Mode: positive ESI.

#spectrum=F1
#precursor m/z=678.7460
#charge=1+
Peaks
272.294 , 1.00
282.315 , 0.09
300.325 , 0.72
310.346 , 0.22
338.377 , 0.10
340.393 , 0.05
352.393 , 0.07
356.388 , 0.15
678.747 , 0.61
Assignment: No annotation. tR 75.6 min.

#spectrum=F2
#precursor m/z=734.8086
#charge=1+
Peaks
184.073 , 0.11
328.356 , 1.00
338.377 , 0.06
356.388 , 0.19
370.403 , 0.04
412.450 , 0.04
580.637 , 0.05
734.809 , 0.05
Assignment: Not annotated. tR 77.0 min.

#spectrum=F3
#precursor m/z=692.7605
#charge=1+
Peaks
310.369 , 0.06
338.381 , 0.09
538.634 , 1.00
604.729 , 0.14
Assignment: Likely inorganic or metal-containing ion. A better scan would help confirm this. tR 77.8 min.

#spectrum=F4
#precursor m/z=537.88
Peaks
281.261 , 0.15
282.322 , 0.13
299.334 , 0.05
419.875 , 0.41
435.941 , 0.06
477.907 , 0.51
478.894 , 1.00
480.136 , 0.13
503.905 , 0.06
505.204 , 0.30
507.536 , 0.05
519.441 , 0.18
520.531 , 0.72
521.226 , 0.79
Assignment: Likely inorganic or metal-containing ion. A better scan would help confirm this. tR 77.9 min.

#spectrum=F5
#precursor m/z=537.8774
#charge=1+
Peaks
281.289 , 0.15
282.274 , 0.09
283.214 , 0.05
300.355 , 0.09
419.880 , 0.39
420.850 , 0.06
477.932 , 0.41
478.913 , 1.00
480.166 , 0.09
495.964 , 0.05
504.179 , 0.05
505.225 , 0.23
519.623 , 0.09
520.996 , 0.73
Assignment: Likely inorganic or metal-containing ion. A better scan would help confirm this. tR 78.9 min.

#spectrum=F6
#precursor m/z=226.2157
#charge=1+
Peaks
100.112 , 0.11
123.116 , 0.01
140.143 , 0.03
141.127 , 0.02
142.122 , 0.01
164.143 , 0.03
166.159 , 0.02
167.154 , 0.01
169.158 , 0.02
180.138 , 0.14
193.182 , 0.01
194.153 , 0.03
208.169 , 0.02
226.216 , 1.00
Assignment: Fragments with one fitting formula: 167.154 C10H19N2+, 166.159 C11H20N+, 140.143 C9H18N+, 123.116 C9H15+, 100.112 C6H14N+. tR 79.0 min.

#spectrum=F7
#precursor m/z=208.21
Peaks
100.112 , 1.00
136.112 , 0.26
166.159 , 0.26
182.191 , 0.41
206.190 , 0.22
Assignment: Unassigned. tR 79.3 min.

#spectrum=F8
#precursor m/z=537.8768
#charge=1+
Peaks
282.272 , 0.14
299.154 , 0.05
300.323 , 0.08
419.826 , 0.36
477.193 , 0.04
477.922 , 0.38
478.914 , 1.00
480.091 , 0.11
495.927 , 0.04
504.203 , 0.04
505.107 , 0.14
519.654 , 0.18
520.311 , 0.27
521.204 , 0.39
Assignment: Likely inorganic or metal-containing ion. A better scan would help confirm this. tR 80.0 min.

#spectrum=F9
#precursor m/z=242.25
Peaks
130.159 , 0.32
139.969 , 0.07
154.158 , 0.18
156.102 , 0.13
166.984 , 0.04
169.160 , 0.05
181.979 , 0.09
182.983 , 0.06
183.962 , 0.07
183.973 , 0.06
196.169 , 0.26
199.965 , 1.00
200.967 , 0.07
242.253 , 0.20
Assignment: Unknown. tR 80.8 min.

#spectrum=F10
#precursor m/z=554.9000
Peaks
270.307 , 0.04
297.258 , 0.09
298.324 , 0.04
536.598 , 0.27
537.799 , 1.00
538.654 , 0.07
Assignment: Likely inorganic or metal-containing ion. tR 81.0 min.

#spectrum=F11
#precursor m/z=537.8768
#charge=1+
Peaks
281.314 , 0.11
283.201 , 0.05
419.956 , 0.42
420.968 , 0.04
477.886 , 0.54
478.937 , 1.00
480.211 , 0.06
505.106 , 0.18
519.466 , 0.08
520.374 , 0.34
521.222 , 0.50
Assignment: Likely inorganic or metal-containing ion. A better scan would help confirm this. tR 81.1 min.

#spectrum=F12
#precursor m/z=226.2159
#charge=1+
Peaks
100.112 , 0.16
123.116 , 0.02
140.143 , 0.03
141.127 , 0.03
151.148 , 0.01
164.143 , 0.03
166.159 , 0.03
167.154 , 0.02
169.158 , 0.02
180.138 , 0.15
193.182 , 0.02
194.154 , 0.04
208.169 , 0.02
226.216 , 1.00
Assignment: Fragments with one fitting formula: 167.154 C10H19N2+, 166.159 C11H20N+, 151.148 C11H19+, 140.143 C9H18N+, 123.116 C9H15+, 100.112 C6H14N+. tR 81.1 min.

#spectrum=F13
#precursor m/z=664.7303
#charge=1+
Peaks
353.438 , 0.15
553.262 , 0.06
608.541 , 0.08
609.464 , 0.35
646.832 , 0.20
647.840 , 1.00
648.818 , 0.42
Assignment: Likely inorganic or metal-containing ion. tR 81.6 min.

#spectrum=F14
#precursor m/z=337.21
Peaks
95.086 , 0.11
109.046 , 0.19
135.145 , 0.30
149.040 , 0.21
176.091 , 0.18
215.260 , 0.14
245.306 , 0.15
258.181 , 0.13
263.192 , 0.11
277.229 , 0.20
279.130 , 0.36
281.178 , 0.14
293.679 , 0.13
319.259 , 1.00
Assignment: Fragments with one fitting formula: 95.086 C7H11+. tR 81.8 min.

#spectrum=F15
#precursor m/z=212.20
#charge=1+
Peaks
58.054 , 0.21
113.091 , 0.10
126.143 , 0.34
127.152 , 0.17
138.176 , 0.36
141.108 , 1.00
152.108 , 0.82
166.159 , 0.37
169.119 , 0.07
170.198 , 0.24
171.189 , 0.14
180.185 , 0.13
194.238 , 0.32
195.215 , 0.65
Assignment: Fragments with one fitting formula: 166.159 C11H20N+. tR 81.9 min.

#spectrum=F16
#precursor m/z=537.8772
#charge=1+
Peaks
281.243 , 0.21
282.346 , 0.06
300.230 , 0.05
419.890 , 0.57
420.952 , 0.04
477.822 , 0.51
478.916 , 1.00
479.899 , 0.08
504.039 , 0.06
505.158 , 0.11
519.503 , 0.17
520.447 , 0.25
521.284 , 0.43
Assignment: Likely inorganic or metal-containing ion. A better scan would help confirm this. tR 82.2 min.

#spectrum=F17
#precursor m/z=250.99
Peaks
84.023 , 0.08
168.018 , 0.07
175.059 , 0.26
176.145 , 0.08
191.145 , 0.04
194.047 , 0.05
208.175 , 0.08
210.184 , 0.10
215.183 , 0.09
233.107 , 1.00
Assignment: Likely inorganic or metal-containing ion. A better scan would help confirm this. tR 82.4 min.

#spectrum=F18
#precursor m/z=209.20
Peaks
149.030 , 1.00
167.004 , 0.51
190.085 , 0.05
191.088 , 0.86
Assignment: Likely siloxane background ion. A better scan would help confirm this. tR 82.5 min.

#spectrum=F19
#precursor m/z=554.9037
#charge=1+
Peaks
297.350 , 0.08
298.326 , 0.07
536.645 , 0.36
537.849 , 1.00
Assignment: Likely inorganic or metal-containing ion. A better scan would help confirm this. tR 83.1 min.

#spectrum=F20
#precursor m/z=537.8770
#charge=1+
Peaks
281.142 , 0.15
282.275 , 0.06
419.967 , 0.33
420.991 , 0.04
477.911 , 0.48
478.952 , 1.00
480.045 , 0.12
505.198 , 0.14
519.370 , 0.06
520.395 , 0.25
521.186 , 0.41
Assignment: Likely inorganic or metal-containing ion. A better scan would help confirm this. tR 83.2 min.

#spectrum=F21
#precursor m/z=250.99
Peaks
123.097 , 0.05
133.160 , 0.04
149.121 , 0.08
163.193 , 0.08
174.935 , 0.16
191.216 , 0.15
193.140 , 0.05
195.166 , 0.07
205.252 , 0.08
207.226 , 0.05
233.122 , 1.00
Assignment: Likely inorganic or metal-containing ion. A better scan would help confirm this. tR 83.5 min.

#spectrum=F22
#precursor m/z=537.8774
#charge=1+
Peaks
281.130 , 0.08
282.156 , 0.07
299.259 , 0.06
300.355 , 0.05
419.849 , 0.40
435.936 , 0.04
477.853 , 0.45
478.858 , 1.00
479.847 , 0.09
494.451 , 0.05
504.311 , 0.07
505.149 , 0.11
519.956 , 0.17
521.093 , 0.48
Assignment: Likely inorganic or metal-containing ion. A better scan would help confirm this. tR 84.3 min.

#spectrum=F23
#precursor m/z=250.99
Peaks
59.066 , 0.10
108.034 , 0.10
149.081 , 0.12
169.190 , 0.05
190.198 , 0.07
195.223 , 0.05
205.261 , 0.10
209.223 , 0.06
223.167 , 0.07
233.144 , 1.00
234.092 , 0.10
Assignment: Likely inorganic or metal-containing ion. A better scan would help confirm this. tR 84.5 min.

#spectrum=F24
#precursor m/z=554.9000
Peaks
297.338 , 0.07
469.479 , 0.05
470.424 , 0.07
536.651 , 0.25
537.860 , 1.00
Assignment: Likely inorganic or metal-containing ion. A better scan would help confirm this. tR 85.3 min.

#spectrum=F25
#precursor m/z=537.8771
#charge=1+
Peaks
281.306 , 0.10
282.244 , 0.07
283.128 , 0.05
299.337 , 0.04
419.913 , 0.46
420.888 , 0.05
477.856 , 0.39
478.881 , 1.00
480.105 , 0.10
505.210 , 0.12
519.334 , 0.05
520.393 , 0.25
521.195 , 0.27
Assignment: Likely inorganic or metal-containing ion. A better scan would help confirm this. tR 85.4 min.

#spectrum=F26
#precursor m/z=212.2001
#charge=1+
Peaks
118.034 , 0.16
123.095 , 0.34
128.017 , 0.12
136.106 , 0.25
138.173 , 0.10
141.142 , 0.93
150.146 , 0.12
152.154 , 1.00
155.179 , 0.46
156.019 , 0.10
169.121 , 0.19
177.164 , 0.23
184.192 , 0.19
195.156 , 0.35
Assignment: Fragments with one fitting formula: 155.179 C11H23+. tR 86.2 min.

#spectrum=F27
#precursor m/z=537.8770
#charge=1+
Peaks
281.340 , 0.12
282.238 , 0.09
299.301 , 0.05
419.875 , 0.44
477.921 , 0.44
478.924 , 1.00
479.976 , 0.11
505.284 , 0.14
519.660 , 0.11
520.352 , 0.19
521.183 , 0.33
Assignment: Likely inorganic or metal-containing ion. A better scan would help confirm this. tR 86.4 min.

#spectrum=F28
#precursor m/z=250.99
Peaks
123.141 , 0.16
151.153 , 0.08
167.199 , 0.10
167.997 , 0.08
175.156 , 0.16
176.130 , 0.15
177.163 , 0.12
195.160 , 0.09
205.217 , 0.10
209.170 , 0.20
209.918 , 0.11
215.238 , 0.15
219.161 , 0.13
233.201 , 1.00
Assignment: Likely inorganic or metal-containing ion. A better scan would help confirm this. tR 86.8 min.

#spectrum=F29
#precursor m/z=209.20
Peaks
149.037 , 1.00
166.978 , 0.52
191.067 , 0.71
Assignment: Likely siloxane background ion. A better scan would help confirm this. tR 86.8 min.

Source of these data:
Sample origin: Homo sapiens
Acquired on: LTQ Orbitrap Velos
Study design: Primary human microvascular endothelial cells were infected with icMERS-CoV or mock-treated, and lipids were profiled over a 0 to 48 h time course. The design compares infected cells with time-matched mock controls to capture the host lipidome response.
Sample: treatment: icMERS-CoV infection; material: primary human microvascular endothelial cells; method: lipidomics, positive mode, HSS T3 column, LTQ Orbitrap Velos; time: 48 h; extract: MPLEx chloroform phase (lipids)
Title: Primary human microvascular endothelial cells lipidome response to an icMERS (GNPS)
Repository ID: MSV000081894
